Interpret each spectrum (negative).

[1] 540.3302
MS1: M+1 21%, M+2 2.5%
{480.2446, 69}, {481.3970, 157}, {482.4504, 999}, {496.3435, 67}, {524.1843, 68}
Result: Ion formula probably C25H51NO9P-. Some main peaks are unassigned, so the spectrum may be mixed. Observed at 5580 s. CE 35.

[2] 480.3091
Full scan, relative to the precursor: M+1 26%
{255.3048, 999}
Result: Ion formula probably C23H47NO7P-. Confidence 0.69. Observed at 5607 s. CE 35.
Peak assignments: 255.3048 C18H39-

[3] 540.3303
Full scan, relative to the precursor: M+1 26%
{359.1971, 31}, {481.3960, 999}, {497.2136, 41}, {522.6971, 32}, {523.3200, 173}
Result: Ion formula probably C25H51NO9P-. Some main peaks are unassigned, so the spectrum may be mixed. Observed at 5562 s. CE 35.

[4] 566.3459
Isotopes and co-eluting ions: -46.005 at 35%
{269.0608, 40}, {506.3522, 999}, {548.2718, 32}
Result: Ion formula probably C27H53NO9P-. A better scan would help confirm this. Some main peaks are unassigned, so the spectrum may be mixed. Observed at 5592 s. CE 35.

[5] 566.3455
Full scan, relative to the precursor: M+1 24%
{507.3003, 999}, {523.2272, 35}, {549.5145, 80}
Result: Ion formula probably C27H53NO9P-. A better scan would help confirm this. Observed at 5612 s. CE 35.

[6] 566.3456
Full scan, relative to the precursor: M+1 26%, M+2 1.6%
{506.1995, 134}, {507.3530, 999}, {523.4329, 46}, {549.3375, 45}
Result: Ion formula probably C27H53NO9P-. Observed at 5610 s. CE 35.

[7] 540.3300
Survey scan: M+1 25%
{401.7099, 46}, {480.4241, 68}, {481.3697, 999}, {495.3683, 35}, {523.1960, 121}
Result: Ion formula probably C25H51NO9P-. A better scan would help confirm this. Some main peaks are unassigned, so the spectrum may be mixed. Observed at 5567 s. CE 35.

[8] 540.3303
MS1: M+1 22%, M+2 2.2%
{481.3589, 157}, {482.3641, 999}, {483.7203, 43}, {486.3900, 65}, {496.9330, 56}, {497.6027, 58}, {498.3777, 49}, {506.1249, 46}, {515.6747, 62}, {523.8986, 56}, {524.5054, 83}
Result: Ion formula probably C25H51NO9P-. A better scan would help confirm this. Some main peaks are unassigned, so the spectrum may be mixed. Observed at 5576 s. CE 35.

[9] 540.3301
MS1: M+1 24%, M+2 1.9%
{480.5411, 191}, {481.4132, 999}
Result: Ion formula probably C25H51NO9P-. A better scan would help confirm this. Some main peaks are unassigned, so the spectrum may be mixed. Observed at 5590 s. CE 35.

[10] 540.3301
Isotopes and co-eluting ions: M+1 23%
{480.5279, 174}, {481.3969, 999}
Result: Ion formula probably C25H51NO9P-. A better scan would help confirm this. Some main peaks are unassigned, so the spectrum may be mixed. Observed at 5588 s. CE 35.

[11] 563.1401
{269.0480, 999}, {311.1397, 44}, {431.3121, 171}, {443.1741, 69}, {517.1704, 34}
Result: Ion formula probably C26H27O14-. A better scan would help confirm this. The spectrum may be mixed. Observed at 5546 s. CE 35.

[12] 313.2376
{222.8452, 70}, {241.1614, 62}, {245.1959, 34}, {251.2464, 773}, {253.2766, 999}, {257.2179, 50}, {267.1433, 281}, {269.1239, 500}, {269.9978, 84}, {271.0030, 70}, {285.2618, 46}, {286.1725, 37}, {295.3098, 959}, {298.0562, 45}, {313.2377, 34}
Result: Ion formula probably C18H33O4-. A better scan would help confirm this. Some main peaks are unassigned, so the spectrum may be mixed. Observed at 5541 s. CE 35.

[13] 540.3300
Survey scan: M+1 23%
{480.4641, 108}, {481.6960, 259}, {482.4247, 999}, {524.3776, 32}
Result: Ion formula probably C25H51NO9P-. A better scan would help confirm this. Some main peaks are unassigned, so the spectrum may be mixed. Observed at 5604 s. CE 35.

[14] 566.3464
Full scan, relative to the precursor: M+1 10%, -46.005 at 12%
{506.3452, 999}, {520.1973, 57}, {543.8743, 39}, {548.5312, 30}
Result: Ion formula probably C27H53NO9P-. Observed at 5596 s. CE 35.

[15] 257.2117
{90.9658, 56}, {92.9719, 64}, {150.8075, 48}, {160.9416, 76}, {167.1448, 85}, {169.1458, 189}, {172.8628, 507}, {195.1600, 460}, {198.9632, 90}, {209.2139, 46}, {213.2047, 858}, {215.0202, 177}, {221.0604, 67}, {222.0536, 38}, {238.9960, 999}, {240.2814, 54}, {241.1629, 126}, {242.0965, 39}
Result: Unassigned. Observed at 5539 s. CE 35.

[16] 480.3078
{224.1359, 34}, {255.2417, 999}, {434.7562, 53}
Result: Ion formula probably C23H47NO7P-. A better scan would help confirm this. Some main peaks are unassigned, so the spectrum may be mixed. The spectrum may be mixed. Observed at 5578 s. CE 35.

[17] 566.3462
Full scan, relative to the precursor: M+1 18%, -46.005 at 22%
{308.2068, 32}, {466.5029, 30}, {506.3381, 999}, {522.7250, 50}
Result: Ion formula probably C27H53NO9P-. Confidence 0.71. Observed at 5594 s. CE 35.

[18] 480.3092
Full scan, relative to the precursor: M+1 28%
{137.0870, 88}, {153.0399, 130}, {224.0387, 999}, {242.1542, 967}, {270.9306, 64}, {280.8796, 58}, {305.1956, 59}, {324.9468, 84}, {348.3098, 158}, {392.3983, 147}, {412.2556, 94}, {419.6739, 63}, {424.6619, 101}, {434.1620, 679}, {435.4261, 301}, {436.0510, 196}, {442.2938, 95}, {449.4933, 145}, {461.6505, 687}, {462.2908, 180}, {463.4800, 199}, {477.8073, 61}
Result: Ion formula probably C23H47NO7P-. A better scan would help confirm this. Some main peaks are unassigned, so the spectrum may be mixed. Observed at 5604 s. CE 35.

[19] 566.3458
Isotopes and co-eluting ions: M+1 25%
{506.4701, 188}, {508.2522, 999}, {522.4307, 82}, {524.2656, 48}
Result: Ion formula C27H53NO9P-; adduct and structure open. A better scan would help confirm this. Some main peaks are unassigned, so the spectrum may be mixed. Observed at 5629 s. CE 35.

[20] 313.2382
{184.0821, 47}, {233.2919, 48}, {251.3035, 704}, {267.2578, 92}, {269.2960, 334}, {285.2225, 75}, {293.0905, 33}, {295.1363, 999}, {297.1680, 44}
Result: Ion formula probably C18H33O4-. Some main peaks are unassigned, so the spectrum may be mixed. Observed at 5549 s. CE 35.

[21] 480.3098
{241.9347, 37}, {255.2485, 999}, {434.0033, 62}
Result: Ion formula probably C23H47NO7P-. A better scan would help confirm this. Some main peaks are unassigned, so the spectrum may be mixed. The spectrum may be mixed. Observed at 5580 s. CE 35.

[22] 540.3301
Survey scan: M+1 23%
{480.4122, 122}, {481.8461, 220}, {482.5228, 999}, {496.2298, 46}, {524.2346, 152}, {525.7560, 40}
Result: Ion formula probably C25H51NO9P-. Some main peaks are unassigned, so the spectrum may be mixed. Observed at 5579 s. CE 35.

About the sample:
Listed for the study as a whole: Petroselinum crispum, blank sample
Acquired on: LTQ-FT (Thermo Fisher Scientific)
This injection: cultivar: Paramount; organism: Petroselinum crispum; tissue: root
Title: LC-MS analysis of parsley
